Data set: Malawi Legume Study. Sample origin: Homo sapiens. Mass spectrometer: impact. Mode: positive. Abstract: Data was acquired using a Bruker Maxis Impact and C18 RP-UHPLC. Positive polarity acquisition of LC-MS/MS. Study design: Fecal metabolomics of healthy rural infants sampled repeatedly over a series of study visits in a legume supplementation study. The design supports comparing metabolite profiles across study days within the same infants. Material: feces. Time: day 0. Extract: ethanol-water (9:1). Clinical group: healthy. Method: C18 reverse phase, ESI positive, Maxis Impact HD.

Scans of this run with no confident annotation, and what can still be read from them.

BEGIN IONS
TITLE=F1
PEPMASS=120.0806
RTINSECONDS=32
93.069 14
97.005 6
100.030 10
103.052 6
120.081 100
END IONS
The ion is C8H10N+. Possibly formed in the source.

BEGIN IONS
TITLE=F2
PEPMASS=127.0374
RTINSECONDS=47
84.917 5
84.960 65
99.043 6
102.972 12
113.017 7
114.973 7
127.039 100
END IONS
Likely inorganic or metal-containing ion. A better scan would help confirm this.

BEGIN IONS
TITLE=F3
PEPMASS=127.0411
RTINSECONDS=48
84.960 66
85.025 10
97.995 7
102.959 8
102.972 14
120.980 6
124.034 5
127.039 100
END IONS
Likely inorganic or metal-containing ion. A better scan would help confirm this.
